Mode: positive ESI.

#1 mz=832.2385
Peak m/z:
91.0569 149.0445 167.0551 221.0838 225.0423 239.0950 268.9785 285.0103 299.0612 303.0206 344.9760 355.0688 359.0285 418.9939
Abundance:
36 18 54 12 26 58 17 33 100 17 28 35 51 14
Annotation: Likely siloxane background ion. RT 23.2 min.

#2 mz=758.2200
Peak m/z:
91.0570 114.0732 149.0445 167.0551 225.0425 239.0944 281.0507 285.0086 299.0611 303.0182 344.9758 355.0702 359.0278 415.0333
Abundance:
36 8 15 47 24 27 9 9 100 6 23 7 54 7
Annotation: Likely siloxane background ion. RT 23.2 min.

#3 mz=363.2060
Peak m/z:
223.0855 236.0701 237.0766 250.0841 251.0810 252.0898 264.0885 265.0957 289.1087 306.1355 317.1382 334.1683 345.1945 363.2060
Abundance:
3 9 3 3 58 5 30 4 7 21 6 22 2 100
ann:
[C14H11N2O+] [C15H10NO2+] - - [C15H11N2O2+] - [C16H12N2O2+•] [C16H13N2O2+ (loss of C7H14)] [C19H15NO2+•] [C19H18N2O2+•] - - [C23H25N2O+ (loss of H2O)] [precursor]
Annotation: Ion C23H27N2O2+, likely [M+H]+ of C23H26N2O2; structure open. RT 23.9 min.

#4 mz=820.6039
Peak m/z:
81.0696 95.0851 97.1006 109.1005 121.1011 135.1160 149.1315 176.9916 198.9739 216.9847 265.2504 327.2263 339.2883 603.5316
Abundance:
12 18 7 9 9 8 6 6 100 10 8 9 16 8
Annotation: Fragments with one fitting formula: 121.1011 C9H13+, 109.1005 C8H13+, 97.1006 C7H13+, 95.0851 C7H11+, 81.0696 C6H9+. RT 24.8 min.

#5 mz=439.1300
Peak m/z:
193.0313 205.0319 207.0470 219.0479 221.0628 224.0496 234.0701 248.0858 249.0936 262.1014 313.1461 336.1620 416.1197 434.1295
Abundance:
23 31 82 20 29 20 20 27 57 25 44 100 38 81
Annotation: Likely calcium adduct ion: CaC14H29N3O8S+. RT 24.9 min.

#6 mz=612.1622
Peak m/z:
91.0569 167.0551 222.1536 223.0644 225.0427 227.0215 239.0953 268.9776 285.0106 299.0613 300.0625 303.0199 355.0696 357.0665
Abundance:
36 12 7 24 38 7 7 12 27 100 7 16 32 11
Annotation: Likely siloxane background ion. RT 22.7 min.

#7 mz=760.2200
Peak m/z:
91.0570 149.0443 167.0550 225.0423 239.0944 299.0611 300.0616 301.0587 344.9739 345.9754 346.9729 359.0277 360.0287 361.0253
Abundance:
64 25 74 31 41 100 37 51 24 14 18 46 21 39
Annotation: Likely siloxane background ion. RT 23.1 min.

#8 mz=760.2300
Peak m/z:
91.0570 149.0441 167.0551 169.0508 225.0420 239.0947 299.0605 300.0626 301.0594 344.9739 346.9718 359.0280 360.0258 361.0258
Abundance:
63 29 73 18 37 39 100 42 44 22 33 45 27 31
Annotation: Likely siloxane background ion. RT 23.0 min.

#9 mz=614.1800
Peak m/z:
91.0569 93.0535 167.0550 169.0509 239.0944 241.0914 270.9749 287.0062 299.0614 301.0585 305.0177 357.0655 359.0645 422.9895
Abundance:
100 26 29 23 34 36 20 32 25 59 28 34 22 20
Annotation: Fragments with one fitting formula: 169.0509 C9H5N4+. RT 22.5 min.

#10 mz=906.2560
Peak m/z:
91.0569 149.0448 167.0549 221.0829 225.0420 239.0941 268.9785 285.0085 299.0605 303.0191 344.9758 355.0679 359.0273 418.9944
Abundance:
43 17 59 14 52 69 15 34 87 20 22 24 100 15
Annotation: Likely siloxane background ion. RT 24.3 min.

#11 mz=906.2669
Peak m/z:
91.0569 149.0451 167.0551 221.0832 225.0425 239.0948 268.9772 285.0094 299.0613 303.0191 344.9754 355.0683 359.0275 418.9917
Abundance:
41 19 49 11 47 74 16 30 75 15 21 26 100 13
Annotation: Likely siloxane background ion. RT 24.2 min.

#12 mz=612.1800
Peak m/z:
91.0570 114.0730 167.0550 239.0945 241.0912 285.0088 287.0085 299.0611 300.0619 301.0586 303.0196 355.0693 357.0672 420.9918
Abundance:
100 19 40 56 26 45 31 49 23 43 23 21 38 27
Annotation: No confident match or formula. RT 22.4 min.

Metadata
Source given for the study: environmental samples
Mass spectrometer: Q Exactive
Preparation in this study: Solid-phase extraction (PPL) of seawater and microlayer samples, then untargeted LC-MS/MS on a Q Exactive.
Material: filter
Setting: seaspray mesocosm
Extract: solid-phase extraction (PPL)
Project: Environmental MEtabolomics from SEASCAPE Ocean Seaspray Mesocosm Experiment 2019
